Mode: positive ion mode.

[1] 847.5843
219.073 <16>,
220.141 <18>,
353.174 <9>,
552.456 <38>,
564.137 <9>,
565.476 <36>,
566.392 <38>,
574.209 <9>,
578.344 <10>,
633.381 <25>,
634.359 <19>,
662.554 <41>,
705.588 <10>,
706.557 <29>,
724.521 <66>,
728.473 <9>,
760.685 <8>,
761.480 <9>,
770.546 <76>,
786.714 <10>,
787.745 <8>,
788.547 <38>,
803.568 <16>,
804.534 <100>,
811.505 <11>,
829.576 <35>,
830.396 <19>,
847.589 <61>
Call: Tentative composition C48H82N2O8P+. What was isolated is the M+2 isotope of that ion. It comes off at 40.8 min.

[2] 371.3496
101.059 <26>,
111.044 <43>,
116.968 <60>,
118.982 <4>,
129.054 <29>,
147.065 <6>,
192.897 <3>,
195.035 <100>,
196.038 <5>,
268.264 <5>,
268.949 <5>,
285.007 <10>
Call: Small ions: 111.044 C6H7O2+, 101.059 C5H9O2+. It comes off at 44.1 min.

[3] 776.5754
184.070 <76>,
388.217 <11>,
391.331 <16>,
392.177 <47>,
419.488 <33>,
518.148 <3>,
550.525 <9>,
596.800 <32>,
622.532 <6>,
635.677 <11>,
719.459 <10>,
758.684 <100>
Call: Tentative composition C42H83NO9P+. It comes off at 44.9 min.

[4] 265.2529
93.070 <2> [C7H9+],
95.085 <14> [C7H11+],
97.065 <5> [C6H9O+],
97.101 <15> [C7H13+],
107.085 <3> [C8H11+],
109.101 <11> [C8H13+],
111.080 <6> [C7H11O+],
111.117 <9> [C8H15+],
113.096 <1> [C7H13O+],
121.101 <8> [C9H13+],
123.117 <5> [C9H15+],
125.096 <4> [C8H13O+],
125.132 <2> [C9H17+],
135.117 <11> [C10H15+],
137.132 <3> [C10H17+],
139.111 <3> [C9H15O+],
149.132 <8> [C11H17+],
151.148 <3> [C11H19+],
153.127 <1> [C10H17O+],
163.148 <5> [C12H19+],
165.163 <3> [C12H21+],
167.143 <1> [C11H19O+ (C7H14 lost)],
177.163 <3> [C13H21+ (C5H12O lost)],
191.179 <2> [C14H23+ (C4H10O lost)],
222.976 <5>,
223.977 <4>,
247.241 <19> [C18H31+ (H2O lost)],
265.252 <100> [precursor]
Call: Ion formula C18H33O+; adduct and structure open. It comes off at 46.0 min.

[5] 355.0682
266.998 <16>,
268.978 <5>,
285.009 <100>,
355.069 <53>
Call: Reads as siloxane background ion. It comes off at 46.3 min.

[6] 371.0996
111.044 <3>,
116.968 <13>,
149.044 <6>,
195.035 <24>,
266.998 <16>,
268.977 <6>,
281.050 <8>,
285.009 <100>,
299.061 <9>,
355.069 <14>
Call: Reads as siloxane background ion. It comes off at 47.4 min.

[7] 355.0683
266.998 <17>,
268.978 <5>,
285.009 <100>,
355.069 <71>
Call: Reads as siloxane background ion. It comes off at 47.8 min.

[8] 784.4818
120.966 <25>,
164.008 <42> [C2H8NNaO4P+],
184.073 <14>,
413.206 <4>,
487.220 <5> [C25H37NaO6P+],
621.486 <27>,
643.468 <100> [C41H64NaO4+],
661.477 <5>,
741.444 <11> [C41H67NaO8P+ (C2H5N lost)]
Call: Tentative composition C43H72NNaO8P+. It comes off at 47.8 min.

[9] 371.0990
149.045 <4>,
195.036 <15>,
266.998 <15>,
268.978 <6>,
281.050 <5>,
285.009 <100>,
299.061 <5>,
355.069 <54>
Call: Reads as siloxane background ion. It comes off at 48.3 min.

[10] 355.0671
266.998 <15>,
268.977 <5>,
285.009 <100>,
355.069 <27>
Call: Reads as siloxane background ion. It comes off at 50.4 min.

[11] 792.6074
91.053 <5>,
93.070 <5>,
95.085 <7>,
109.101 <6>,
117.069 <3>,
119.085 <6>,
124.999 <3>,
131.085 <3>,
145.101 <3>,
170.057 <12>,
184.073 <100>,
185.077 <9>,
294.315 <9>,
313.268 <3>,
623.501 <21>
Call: Small ions: 119.085 C9H11+, 109.101 C8H13+, 95.085 C7H11+, 91.053 C7H7+. It comes off at 51.1 min.

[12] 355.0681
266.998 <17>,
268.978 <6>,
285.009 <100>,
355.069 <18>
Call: Reads as siloxane background ion. It comes off at 52.5 min.

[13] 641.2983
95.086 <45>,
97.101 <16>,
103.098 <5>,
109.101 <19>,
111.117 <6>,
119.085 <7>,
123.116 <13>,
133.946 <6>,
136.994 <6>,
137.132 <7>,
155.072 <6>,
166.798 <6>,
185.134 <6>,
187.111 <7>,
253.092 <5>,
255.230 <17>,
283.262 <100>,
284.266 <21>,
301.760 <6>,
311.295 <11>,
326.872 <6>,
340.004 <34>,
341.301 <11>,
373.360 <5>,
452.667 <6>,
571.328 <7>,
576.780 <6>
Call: Small ions: 137.132 C10H17+, 123.116 C9H15+, 119.085 C9H11+, 111.117 C8H15+, 109.101 C8H13+, 103.098 C3H11N4+, 97.101 C7H13+, 95.086 C7H11+. It comes off at 53.4 min.

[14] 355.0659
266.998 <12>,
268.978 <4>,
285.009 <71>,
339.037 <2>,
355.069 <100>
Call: Reads as siloxane background ion. It comes off at 54.4 min.

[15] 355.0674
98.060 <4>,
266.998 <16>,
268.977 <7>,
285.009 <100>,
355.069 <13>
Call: Reads as siloxane background ion. It comes off at 55.6 min.

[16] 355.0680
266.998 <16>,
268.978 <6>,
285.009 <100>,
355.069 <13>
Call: Reads as siloxane background ion. It comes off at 56.6 min.

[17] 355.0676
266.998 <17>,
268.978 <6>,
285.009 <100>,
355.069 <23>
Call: Reads as siloxane background ion. It comes off at 57.6 min.

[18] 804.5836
184.001 <17> [C3H7NO6P+],
185.108 <4>,
294.312 <5>,
392.295 <100> [C27H38NO+],
413.287 <41>,
786.667 <22>
Call: Tentative composition C47H83NO7P+. This scan alone may not settle the call. It comes off at 58.5 min.

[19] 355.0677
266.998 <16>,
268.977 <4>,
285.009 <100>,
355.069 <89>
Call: Reads as siloxane background ion. It comes off at 58.6 min.

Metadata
Source: Mus musculus
Mass spectrometer: LTQ Orbitrap Velos
Sample: method: LC-MS/MS lipidomics, positive mode, C18 150 mm; strain: C57BL/6J; treatment: mock (PBS); material: brain cortex; extract: MPLEx chloroform/methanol, lipid phase; time: 6 days
Data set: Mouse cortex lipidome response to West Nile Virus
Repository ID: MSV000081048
